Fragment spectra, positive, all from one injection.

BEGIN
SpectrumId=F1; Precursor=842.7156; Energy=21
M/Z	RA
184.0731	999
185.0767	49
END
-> Likely the lipid SM 44:2;O2 (C49H97N2O6P, [M+H]+). What was isolated is the M+1 isotope of that ion. The spectrum may be mixed. RT = 8.8 min

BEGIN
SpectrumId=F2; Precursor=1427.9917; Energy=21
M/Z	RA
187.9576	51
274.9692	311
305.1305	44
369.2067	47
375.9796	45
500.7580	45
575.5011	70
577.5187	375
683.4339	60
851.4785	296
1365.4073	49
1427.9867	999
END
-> Best ion formula, uncertain: C77H146NaO17P2+. This ion alone may not settle the call. RT = 10.8 min

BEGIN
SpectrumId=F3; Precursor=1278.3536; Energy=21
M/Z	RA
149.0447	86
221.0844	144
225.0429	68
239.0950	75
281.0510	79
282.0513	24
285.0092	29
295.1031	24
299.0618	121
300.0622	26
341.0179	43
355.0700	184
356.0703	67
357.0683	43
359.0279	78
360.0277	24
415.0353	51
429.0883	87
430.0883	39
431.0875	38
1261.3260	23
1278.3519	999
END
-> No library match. No confident formula. Losses from the precursor: NH3 to 1261.3260. RT = 10.7 min

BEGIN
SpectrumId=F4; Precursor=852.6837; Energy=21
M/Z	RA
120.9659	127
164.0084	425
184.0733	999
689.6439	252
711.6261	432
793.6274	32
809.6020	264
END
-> A weak lead: PC O-42:4, C50H94NO7P, [M+H]+. The spectrum may be mixed. RT = 9.2 min.
Assigned peaks: m/z 184.0733 C5H15NO4P+; m/z 689.6439 C45H85O4+

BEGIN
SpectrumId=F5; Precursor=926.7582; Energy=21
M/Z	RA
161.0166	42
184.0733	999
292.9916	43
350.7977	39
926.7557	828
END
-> Best ion formula, uncertain: C54H105NO8P+. A better scan would help confirm this. RT = 10.8 min.
Assigned peaks: m/z 184.0733 C5H15NO4P+; m/z 926.7557 C54H105NO8P+ precursor

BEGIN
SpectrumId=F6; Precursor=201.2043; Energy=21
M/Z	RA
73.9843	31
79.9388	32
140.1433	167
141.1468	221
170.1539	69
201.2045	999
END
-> Ion formula C12H26NO+; adduct and structure open. What was isolated is the M+1 isotope of that ion. RT = 10.2 min

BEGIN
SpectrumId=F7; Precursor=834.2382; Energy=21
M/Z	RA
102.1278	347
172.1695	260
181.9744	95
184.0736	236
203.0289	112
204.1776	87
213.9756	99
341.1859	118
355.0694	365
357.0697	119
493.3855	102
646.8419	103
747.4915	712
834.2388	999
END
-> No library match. No confident formula. RT = 10.4 min

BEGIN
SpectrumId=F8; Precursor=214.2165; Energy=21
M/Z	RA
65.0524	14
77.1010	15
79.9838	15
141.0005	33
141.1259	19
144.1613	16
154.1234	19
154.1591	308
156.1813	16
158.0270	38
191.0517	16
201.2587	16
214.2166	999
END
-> Ion formula C13H28NO+; adduct and structure open. A better scan would help confirm this. RT = 10.6 min.
Assigned peaks: m/z 154.1591 C10H20N+ (C3H8O lost); m/z 214.2166 C13H28NO+ precursor

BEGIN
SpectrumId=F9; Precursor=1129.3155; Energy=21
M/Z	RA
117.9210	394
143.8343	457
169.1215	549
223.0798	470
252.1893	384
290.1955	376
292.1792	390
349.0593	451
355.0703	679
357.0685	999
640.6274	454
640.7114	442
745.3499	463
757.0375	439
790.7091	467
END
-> Reads as siloxane background ion. A better scan would help confirm this. RT = 10.2 min

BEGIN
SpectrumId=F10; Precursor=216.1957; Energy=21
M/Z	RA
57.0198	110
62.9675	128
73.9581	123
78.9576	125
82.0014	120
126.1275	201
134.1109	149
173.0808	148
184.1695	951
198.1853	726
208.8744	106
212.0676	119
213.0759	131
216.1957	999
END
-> Best ion formula, uncertain: C12H26NO2+. This spectrum alone may not be enough to confirm it. RT = 9.7 min.
Assigned peaks: m/z 126.1275 C8H16N+ (C4H10O2 lost); m/z 184.1695 C11H22NO+ (CH4O lost); m/z 198.1853 C12H24NO+ (H2O lost); m/z 216.1957 C12H26NO2+ precursor

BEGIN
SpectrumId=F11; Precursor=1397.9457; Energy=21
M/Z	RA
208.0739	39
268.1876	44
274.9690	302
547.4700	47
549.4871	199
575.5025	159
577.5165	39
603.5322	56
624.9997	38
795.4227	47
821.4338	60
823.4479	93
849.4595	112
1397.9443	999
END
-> A weak lead: CL 66:3, C75H140O17P2, [M+Na]+. RT = 10.2 min

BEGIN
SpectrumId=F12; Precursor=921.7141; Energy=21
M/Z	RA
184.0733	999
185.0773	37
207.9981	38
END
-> Likely the lipid PC 46:5 (C54H98NO8P, [M+H]+). What was isolated is the M+1 isotope of that ion. RT = 9.5 min

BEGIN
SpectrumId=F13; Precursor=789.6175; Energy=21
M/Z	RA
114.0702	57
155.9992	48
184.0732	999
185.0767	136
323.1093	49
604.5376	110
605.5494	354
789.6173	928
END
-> Likely the lipid PC 36:1 (C44H86NO8P, [M+H]+). What was isolated is the M+1 isotope of that ion. RT = 9.9 min

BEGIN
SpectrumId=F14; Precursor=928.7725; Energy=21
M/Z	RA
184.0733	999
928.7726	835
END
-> Likely the lipid PC 46:1 (C54H106NO8P, [M+H]+). RT = 10.8 min.
Assigned peaks: m/z 184.0733 C5H15NO4P+; m/z 928.7726 C54H107NO8P+ precursor

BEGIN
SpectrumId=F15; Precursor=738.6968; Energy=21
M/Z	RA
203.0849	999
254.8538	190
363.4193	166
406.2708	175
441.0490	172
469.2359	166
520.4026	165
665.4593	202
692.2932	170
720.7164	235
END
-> Best ion formula, uncertain: C46H92NO5+. RT = 9.9 min

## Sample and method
Organism or sample type: Homo sapiens; human cytomegalovirus
Mass spectrometer: Thermo Orbitrap Exploris 240
Study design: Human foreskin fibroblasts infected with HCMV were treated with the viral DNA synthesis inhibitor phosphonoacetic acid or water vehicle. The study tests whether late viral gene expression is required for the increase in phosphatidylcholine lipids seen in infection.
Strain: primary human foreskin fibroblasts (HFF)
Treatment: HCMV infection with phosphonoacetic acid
Material: cultured primary fibroblast cells
Time: 72 hours post infection
Dose: 100 ug/mL
Method: positive mode, reversed phase C18
Title: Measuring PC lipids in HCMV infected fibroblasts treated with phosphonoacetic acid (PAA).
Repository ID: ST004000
